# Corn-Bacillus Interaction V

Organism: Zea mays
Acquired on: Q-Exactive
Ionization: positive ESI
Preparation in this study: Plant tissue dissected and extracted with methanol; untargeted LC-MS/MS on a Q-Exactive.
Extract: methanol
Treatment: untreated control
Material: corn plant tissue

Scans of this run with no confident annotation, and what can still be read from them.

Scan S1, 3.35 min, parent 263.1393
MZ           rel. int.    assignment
98.096       0.03         C6H12N+
110.060      0.03         C6H8NO+
133.101      0.01
138.055      0.07         C7H8NO2+
149.071      0.01
150.055      0.02         C8H8NO2+
166.050      0.28         C8H8NO3+
167.053      0.03
175.051      0.01
193.061      0.04         C9H9N2O3+
207.077      0.01
215.128      0.01
219.150      0.03         C13H19N2O+
263.139      1.00         C14H19N2O3+ (precursor)
Tentative composition C14H19N2O3+. This scan alone may not settle the call. Confidence 0.75.
Candidates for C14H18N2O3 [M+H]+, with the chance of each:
  Methohexital, C=CCC1(C(C)C#CCC)C(=O)NC(=O)N(C)C1=O, p=0.35
  something else, p=0.65

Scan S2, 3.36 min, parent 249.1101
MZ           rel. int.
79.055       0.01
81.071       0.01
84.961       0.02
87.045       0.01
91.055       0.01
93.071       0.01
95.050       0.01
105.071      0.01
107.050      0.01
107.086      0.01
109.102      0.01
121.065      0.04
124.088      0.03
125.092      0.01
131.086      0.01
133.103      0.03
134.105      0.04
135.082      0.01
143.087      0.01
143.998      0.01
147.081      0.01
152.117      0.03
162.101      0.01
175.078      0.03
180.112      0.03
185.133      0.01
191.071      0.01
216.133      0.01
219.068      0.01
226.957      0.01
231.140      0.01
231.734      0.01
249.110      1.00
Tentative composition C12H18NaO4+.

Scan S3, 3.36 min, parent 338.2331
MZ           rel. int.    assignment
81.071       0.04         C6H9+
88.112       0.38         C5H14N+
173.098      0.04
179.070      0.31         C10H11O3+
201.094      0.10
203.110      0.09
219.102      0.15
221.117      1.00         C13H17O3+
222.124      0.16         C13H18O3+•
232.931      0.08
Tentative composition C19H32NO4+. Confidence 0.75.

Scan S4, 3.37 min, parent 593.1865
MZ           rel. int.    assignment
85.029       0.29         C4H5O2+
129.056      0.08
166.052      0.04
271.060      0.15         C15H11O5+
272.067      0.04
283.031      0.03
283.060      0.74         C16H11O5+
284.063      0.16
295.059      0.10         C17H11O5+
297.080      0.04
299.054      0.15         C16H11O6+
307.060      0.07         C18H11O5+
309.080      0.11         C11H17O10+
311.054      0.09         C17H11O6+
313.070      0.30         C17H13O6+
314.074      0.08
323.058      0.07
323.091      0.48         C19H15O5+
324.100      0.09
337.070      0.10         C19H13O6+
351.087      0.35         C20H15O6+
352.089      0.10
353.072      0.05         C12H17O12+
361.077      0.04
369.103      0.05         C13H21O12+
379.036      0.05
379.081      1.00
380.085      0.29
397.043      0.03
397.092      0.88         C21H17O8+
398.095      0.22
399.105      0.04         C21H19O8+
415.050      0.03
415.102      0.77         C21H19O9+
416.105      0.19
447.129      0.06         C22H23O10+
Ion C28H33O14+, likely [M+H]+ of C28H32O14; structure open. Confidence 0.97.

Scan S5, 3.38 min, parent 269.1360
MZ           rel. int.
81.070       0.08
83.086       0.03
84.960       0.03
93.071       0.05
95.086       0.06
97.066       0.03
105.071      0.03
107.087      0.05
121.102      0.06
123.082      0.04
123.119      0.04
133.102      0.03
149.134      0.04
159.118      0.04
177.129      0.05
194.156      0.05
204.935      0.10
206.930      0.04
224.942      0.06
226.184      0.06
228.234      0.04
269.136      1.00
Ion formula C12H22NaO5+; adduct and structure open. This scan alone may not settle the call.

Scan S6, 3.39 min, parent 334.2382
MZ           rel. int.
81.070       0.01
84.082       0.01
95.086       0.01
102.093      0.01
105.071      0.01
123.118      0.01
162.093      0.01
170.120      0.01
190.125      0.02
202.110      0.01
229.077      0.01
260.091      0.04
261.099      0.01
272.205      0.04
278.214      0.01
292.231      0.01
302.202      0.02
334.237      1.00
Tentative composition C20H32NO3+.

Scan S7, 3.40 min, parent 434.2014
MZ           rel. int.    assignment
79.055       0.04         C6H7+
81.071       0.08         C6H9+
89.060       0.06         C4H9O2+
90.977       0.07
93.071       0.05         C7H9+
95.050       0.06         C6H7O+
95.086       0.07         C7H11+
105.070      0.05         C8H9+
109.102      0.05         C8H13+
121.066      0.18
133.066      0.05
142.854      0.04
143.096      0.04
149.025      0.07
151.077      0.05
185.135      0.08
195.118      0.06
203.145      0.07
213.129      0.13
220.938      0.06
231.138      0.27         C15H19O2+
233.157      0.07
238.104      0.04
241.125      0.05
249.148      1.00         C15H21O3+
250.157      0.18         C15H22O3+•
259.135      0.09
263.169      0.06
277.148      0.15
295.159      0.06
315.126      0.08
333.133      0.54         C18H21O6+
351.151      0.19
367.144      0.04
369.160      0.05
385.157      0.18
Tentative composition C19H32NO10+. This scan alone may not settle the call. Confidence 0.73.

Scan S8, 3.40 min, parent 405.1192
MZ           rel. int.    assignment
136.062      0.13
194.048      0.07
315.048      0.15         C16H11O7+
316.061      0.08
331.044      0.05         C16H11O8+
331.081      1.00         C17H15O7+
332.084      0.26
405.118      0.46         C20H21O9+ (precursor)
Ion C20H21O9+, likely [M+H]+ of C20H20O9; structure open. Confidence 0.88.

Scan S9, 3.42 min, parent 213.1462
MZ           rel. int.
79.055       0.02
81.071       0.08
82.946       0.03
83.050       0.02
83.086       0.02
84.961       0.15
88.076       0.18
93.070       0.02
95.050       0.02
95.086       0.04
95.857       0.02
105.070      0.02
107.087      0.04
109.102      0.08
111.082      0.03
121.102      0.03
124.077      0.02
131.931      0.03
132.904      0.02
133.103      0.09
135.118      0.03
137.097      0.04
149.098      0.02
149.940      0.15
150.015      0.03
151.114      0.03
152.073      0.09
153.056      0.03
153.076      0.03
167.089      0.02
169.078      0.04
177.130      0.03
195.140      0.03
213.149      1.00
Tentative composition C12H21O3+.

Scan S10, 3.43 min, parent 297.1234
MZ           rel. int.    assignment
105.070      1.00         C8H9+
106.073      0.10
132.081      0.09         C9H10N+
138.055      0.03
166.050      0.11         C8H8NO3+
232.928      0.08
250.938      0.05
252.102      0.04
269.128      0.09         C16H17N2O2+
297.123      0.63         C17H17N2O3+ (precursor)
Tentative composition C17H17N2O3+. Confidence 0.83.
Candidates, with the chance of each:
  CCc1cc(=O)oc2nc(CCc3ccccc3)[nH]c(=O)c12 as [M+H]+, p=0.05
  COc1cc2c(cc1O)N=CC1CC3C=CC=CC3N1C2=O as [M+H]+, p=0.04
  O=C(O)C1=CC(=CC=NCCc2ccccc2)CC(C(=O)O)N1 as [M+H-H2O]+, p=0.04
  something else, p=0.87

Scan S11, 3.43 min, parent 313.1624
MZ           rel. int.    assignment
84.961       0.08
105.070      1.00         C8H9+
119.050      0.06
132.081      0.11
138.055      0.10
147.044      0.63         C9H7O2+
148.047      0.28
150.092      0.33
166.050      0.11
192.911      0.09
232.932      0.05
248.901      0.13
250.943      0.06
266.910      0.15
271.124      0.06
281.096      0.06
281.136      0.11         C13H22NaO5+
286.144      0.12
295.121      0.03
295.151      0.28         C14H24NaO5+
296.159      0.06
297.128      0.09
299.102      0.14
313.161      0.59         C14H26NaO6+ (precursor)
Ion C14H26NaO6+, likely [M+Na]+ of C14H26O6; structure open. This scan alone may not settle the call. Confidence 0.75.

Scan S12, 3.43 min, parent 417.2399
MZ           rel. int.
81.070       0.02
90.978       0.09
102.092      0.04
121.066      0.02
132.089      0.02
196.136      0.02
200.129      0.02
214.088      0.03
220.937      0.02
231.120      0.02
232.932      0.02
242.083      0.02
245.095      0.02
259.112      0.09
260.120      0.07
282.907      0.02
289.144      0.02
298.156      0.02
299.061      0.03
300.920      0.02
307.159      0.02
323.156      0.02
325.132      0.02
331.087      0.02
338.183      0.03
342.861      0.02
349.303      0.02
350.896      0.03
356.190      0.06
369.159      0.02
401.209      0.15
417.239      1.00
By mass alone: 121.066 C8H9O+, 102.092 C5H12NO+, 81.070 C6H9+.

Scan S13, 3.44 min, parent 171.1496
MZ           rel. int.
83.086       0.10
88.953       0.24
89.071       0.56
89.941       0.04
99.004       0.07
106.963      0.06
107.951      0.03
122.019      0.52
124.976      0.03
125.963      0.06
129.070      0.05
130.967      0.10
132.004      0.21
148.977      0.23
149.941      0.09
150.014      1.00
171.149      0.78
Tentative composition C9H19N2O+. The call may need more than this one scan. Some main peaks are unassigned, so the spectrum may be mixed.

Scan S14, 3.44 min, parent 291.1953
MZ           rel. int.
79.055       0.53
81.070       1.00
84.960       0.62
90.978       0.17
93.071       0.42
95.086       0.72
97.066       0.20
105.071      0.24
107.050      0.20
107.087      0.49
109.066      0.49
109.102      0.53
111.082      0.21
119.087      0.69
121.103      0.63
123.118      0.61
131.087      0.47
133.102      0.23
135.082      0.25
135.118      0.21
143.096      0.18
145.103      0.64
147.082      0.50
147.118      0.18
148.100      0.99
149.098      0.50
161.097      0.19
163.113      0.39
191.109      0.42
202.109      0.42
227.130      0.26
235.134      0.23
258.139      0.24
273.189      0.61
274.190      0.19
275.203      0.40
Ion formula C18H27O3+; adduct and structure open. This scan alone may not settle the call.

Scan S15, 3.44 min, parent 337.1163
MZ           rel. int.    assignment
81.034       0.03
81.071       0.08         C6H9+
84.081       0.04         C5H10N+
85.119       0.04
91.055       0.05         C7H7+
93.071       0.07         C7H9+
105.071      0.20
119.086      0.05         C9H11+
160.038      0.08
172.073      0.32         C9H11NNaO+
179.073      0.05
188.035      0.16         C10H6NO3+
189.805      0.04
195.051      0.04
200.146      0.13
221.120      0.08
224.941      0.06
232.932      0.17
250.941      0.07
264.076      0.04
264.104      0.21
265.108      0.06
271.088      0.04
289.363      0.04
319.105      1.00         C17H16N2NaO3+
320.109      0.28
337.117      0.39         C17H18N2NaO4+ (precursor)
Ion C17H18N2NaO4+, likely [M+Na]+ of C17H18N2O4; structure open. Confidence 0.76.
